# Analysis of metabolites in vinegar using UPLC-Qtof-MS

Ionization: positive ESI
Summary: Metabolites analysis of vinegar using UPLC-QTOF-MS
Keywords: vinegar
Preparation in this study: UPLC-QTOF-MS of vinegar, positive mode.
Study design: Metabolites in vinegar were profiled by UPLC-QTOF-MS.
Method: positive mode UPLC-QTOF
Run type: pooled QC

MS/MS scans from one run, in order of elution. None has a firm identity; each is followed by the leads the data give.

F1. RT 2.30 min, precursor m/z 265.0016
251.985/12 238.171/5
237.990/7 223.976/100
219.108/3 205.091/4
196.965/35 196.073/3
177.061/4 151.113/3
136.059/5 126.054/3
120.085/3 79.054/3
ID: Formula candidates: C11H7Cl2N4+ (50% of fragment height). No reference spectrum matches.

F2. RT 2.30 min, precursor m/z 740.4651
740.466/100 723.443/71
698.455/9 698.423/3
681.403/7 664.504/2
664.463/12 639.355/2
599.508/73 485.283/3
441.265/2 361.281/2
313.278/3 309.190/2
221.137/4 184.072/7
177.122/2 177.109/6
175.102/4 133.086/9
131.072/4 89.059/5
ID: Neutral losses: NH3 to 723.443, C2H2O to 698.455. By mass alone: 89.059 C4H9O2+. No confident formula. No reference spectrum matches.

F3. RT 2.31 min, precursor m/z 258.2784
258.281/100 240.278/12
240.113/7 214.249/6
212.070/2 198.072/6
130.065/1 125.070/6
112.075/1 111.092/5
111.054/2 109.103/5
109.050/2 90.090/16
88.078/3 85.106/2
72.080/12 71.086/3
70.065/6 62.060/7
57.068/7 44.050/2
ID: Likely formula C16H35NO ([M+H]+, ion C16H36NO+).

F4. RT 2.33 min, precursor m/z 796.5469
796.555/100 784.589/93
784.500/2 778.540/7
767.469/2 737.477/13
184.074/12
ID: Tentative composition C44H79NO9P+.

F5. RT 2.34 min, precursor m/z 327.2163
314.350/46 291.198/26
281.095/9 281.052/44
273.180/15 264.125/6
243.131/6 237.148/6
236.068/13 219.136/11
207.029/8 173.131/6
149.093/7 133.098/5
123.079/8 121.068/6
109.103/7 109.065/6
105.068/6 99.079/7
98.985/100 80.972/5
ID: Neutral losses: 2 H2O to 291.198. By mass alone: 109.103 C8H13+. No confident formula. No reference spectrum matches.

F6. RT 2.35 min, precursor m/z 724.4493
665.394/21 572.348/13
572.324/12[C27H52NNaO8P+] 568.333/3
541.404/9 541.368/12
537.312/13 513.229/11
453.385/5 361.282/7
341.139/5 337.273/16
222.089/6 184.073/100
ID: Tentative composition C37H68NNaO9P+. This ion alone may not settle the call. Confidence 0.70.

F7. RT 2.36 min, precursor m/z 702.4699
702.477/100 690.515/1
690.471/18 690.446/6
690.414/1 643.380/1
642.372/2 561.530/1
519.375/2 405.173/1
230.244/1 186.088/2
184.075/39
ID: Formula candidates: C44H64NO6+ (65% of fragment height). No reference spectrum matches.

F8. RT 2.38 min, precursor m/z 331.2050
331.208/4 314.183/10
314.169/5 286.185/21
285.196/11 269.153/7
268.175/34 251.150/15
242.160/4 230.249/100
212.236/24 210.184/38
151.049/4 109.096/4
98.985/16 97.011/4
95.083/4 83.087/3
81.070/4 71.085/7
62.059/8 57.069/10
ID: Neutral losses: CH3NO to 286.185. By mass alone: 71.085 C5H11+, 62.059 C2H8NO+, 57.069 C4H9+. No confident formula. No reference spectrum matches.

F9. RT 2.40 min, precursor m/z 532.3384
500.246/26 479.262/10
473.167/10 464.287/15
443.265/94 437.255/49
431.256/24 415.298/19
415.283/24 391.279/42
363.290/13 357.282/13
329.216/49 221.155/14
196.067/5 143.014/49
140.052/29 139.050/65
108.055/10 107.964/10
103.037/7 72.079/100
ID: By mass alone: 103.037 C4H7O3+, 72.079 C4H10N+. No confident formula. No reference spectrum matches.

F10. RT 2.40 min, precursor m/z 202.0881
202.092/15 185.062/13[C9H13O2S+ (NH3 lost)]
184.206/4 156.086/9
139.057/13[C8H11S+ (CH5NO2 lost)] 134.074/8
130.067/8[C6H12NS+ (C3H4O2 lost)] 122.097/10[C8H12N+ (CH4O2S lost)]
113.041/100[C6H9S+ (C3H7NO2 lost)] 105.074/6[C5H13S+ (C4H3NO2 lost)]
105.000/4[C3H5O2S+ (C6H11N lost)] 98.095/42[C6H12N+]
97.009/5[C5H5S+] 88.042/9
86.989/12[C3H3OS+] 85.010/6[C4H5S+]
81.069/10[C6H9+] 79.053/53[C6H7+]
77.038/7[C6H5+] 70.993/21[C3H3S+]
58.995/12[C2H3S+] 56.048/5[C3H6N+]
ID: Tentative composition C9H16NO2S+. This spectrum alone may not be enough to confirm it. Confidence 0.69.

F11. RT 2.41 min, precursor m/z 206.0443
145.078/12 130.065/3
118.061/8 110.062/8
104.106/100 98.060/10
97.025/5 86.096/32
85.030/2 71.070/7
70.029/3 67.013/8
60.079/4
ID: No confident formula. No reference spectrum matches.

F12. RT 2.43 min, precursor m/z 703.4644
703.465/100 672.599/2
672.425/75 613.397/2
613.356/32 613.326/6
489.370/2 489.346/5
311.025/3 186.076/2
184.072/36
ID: A weak lead: PS O-31:3, C37H68NO9P, [M+H]+. The selected precursor is its M+1 isotope peak. Confidence 0.62.

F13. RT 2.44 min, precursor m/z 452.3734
452.374/25[C27H50NO4+ precursor] 426.360/100[C25H48NO4+ (C2H2 lost)]
367.289/7 120.082/2
85.028/14[C4H5O2+]
ID: Tentative composition C27H50NO4+. This scan alone may not settle the call. Confidence 0.70.

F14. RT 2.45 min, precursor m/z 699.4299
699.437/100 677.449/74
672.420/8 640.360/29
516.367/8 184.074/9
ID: Neutral losses: HCN to 672.420, C3H9N to 640.360. No confident formula. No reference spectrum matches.

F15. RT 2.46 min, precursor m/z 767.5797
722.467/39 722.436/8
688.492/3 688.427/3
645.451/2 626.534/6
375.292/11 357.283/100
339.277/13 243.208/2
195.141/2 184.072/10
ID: Tentative composition C48H79O7+. Some main peaks are unassigned, so the spectrum may be mixed.

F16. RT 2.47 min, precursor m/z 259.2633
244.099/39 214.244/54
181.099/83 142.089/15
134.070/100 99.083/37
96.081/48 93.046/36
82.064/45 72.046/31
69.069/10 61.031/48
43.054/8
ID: Neutral losses: CH3NO to 214.244. By mass alone: 43.054 C3H7+. No confident formula. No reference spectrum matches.

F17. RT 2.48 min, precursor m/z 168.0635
151.045/4 150.057/8
138.060/7 132.042/5[C8H6NO+ (2 H2O lost)]
126.061/4 122.064/2
109.039/4 97.029/4[C5H5O2+ (C3H5NO lost)]
96.043/100[C5H6NO+ (C3H4O2 lost)] 95.046/15
81.044/12 77.039/4
69.046/2 69.033/3
ID: Tentative composition C8H10NO3+. Confidence 0.54.

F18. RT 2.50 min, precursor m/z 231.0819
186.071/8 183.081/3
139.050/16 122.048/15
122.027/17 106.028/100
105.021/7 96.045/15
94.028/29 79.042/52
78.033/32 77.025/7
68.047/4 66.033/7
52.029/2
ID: No confident formula. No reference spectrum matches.

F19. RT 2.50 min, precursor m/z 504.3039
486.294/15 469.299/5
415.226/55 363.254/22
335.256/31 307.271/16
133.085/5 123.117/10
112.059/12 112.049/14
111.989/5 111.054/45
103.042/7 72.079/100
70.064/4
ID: Neutral losses: H2O to 486.294. By mass alone: 72.079 C4H10N+. Formula candidates: C27H42N3O6+ (91% of fragment height); C25H43N3NaO6+ (97% of fragment height). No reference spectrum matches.

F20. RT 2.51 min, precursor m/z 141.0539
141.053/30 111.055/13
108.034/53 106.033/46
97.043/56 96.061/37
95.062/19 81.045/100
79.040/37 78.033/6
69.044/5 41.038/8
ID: By mass alone: 81.045 C4H5N2+, 69.044 C3H5N2+, 41.038 C3H5+. No confident formula. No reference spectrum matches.

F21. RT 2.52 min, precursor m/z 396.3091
396.314/100 357.285/83
339.281/14 339.260/14
321.261/9 321.248/14
311.286/7 275.210/9
250.082/10 235.200/12
217.197/21 215.175/8
203.182/7 201.153/7
195.141/7 175.152/7
163.146/17[C12H19+] 149.134/9
133.100/8[C10H13+] 109.099/8[C8H13+]
95.089/14 85.028/56[C4H5O2+]
ID: Tentative composition C23H42NO4+. Confidence 0.56.

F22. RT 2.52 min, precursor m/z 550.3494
550.354/28[C27H53NO8P+ precursor] 489.297/3
489.249/4 415.279/4
361.280/13 279.237/2
184.073/100[C5H15NO4P+] 157.072/3
ID: Tentative composition C27H53NO8P+. Confidence 0.55.
